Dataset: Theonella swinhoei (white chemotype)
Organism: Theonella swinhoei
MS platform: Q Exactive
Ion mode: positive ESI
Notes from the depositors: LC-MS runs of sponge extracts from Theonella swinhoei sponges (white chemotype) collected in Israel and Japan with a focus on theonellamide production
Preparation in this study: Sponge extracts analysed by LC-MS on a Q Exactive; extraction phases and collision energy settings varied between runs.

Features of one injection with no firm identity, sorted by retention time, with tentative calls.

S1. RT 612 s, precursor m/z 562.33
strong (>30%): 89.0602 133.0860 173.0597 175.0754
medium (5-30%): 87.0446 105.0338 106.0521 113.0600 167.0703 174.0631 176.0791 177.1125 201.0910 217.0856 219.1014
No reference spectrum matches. No formula scored well. Low-mass fragments fit 113.0600 C6H9O2+, 89.0602 C4H9O2+, 87.0446 C4H7O2+. Possible markers: 89.0602 (polyethylene glycol unit).

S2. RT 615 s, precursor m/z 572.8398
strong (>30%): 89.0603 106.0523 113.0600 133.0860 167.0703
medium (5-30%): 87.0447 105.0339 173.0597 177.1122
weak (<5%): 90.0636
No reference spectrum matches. No formula scored well. Low-mass fragments fit 113.0600 C6H9O2+, 89.0603 C4H9O2+, 87.0447 C4H7O2+. Possible markers: 89.0603 (polyethylene glycol unit).

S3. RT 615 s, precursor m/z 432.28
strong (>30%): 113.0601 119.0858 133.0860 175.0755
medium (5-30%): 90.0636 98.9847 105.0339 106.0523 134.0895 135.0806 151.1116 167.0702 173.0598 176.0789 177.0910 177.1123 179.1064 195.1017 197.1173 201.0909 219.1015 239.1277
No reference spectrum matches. No formula scored well. Low-mass fragments fit 119.0858 C9H11+, 113.0601 C6H9O2+.

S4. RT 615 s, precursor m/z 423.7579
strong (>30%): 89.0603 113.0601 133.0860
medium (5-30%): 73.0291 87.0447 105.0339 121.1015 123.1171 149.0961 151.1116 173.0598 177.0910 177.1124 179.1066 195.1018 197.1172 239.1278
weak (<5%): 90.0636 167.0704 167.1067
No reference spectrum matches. No formula scored well. Low-mass fragments fit 123.1171 C9H15+, 121.1015 C9H13+, 113.0601 C6H9O2+, 89.0603 C4H9O2+, 87.0447 C4H7O2+, 73.0291 C3H5O2+. Possible markers: 89.0603 (polyethylene glycol unit).

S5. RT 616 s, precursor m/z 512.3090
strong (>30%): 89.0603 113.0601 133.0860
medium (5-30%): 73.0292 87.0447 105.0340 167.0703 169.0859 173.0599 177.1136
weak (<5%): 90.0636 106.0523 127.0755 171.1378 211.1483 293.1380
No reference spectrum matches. No formula scored well. Low-mass fragments fit 113.0601 C6H9O2+, 89.0603 C4H9O2+, 87.0447 C4H7O2+, 73.0292 C3H5O2+. Possible markers: 89.0603 (polyethylene glycol unit).

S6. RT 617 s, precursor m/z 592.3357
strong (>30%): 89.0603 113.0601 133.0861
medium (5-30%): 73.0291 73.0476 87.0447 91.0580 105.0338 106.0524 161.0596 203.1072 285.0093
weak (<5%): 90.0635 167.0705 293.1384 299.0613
Likely siloxane background ion. This scan alone may not settle the call.

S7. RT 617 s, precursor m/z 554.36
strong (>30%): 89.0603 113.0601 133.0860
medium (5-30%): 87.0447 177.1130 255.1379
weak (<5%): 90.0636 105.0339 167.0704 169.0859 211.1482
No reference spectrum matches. No formula scored well. Low-mass fragments fit 113.0601 C6H9O2+, 89.0603 C4H9O2+, 87.0447 C4H7O2+. Possible markers: 89.0603 (polyethylene glycol unit).

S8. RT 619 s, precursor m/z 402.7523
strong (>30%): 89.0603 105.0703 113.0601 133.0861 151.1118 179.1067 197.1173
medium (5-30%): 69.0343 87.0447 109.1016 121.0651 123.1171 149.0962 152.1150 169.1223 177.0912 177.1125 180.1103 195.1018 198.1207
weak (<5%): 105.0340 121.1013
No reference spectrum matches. No formula scored well. Low-mass fragments fit 123.1171 C9H15+, 121.0651 C8H9O+, 113.0601 C6H9O2+, 109.1016 C8H13+, 105.0703 C8H9+, 89.0603 C4H9O2+, 87.0447 C4H7O2+, 69.0343 C4H5O+. Possible markers: 89.0603 (polyethylene glycol unit).

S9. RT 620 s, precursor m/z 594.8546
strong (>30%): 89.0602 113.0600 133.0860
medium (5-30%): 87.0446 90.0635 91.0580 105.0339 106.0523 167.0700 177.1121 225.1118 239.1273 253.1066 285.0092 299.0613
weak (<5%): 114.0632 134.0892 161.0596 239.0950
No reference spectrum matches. No formula scored well. Low-mass fragments fit 113.0600 C6H9O2+, 89.0602 C4H9O2+, 87.0446 C4H7O2+. Possible markers: 89.0602 (polyethylene glycol unit).

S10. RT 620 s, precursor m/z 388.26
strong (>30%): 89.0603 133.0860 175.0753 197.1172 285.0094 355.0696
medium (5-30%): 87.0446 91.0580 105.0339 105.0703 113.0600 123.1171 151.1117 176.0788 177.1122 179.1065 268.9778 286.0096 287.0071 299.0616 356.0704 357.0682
Likely siloxane background ion. This scan alone may not settle the call.

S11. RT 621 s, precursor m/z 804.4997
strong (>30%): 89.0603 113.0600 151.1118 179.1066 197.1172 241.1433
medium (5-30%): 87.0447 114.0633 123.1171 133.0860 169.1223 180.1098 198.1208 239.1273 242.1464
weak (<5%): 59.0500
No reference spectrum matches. No formula scored well. Low-mass fragments fit 123.1171 C9H15+, 113.0600 C6H9O2+, 89.0603 C4H9O2+, 87.0447 C4H7O2+. Possible markers: 89.0603 (polyethylene glycol unit).

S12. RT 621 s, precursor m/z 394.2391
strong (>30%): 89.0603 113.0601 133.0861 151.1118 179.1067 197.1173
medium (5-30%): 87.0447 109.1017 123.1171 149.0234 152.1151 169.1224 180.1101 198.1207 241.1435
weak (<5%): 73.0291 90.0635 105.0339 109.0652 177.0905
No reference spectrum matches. No formula scored well. Low-mass fragments fit 123.1171 C9H15+, 113.0601 C6H9O2+, 109.1017 C8H13+, 89.0603 C4H9O2+, 87.0447 C4H7O2+. Possible markers: 89.0603 (polyethylene glycol unit).

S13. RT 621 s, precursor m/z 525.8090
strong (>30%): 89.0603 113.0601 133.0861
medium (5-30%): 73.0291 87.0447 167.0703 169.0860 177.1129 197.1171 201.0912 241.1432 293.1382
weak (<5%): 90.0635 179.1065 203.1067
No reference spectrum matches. No formula scored well. Low-mass fragments fit 113.0601 C6H9O2+, 89.0603 C4H9O2+, 87.0447 C4H7O2+, 73.0291 C3H5O2+. Possible markers: 89.0603 (polyethylene glycol unit).

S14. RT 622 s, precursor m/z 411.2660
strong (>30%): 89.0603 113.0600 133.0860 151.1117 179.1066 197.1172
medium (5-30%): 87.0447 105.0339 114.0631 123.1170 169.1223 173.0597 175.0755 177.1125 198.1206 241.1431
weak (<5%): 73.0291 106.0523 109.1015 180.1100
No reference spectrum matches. No formula scored well. Low-mass fragments fit 123.1170 C9H15+, 113.0600 C6H9O2+, 89.0603 C4H9O2+, 87.0447 C4H7O2+. Possible markers: 89.0603 (polyethylene glycol unit).

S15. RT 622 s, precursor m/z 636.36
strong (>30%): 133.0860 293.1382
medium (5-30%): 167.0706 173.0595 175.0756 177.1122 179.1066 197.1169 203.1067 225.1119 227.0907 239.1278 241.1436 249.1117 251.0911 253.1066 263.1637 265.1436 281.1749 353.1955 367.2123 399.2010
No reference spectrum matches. No formula scored well.
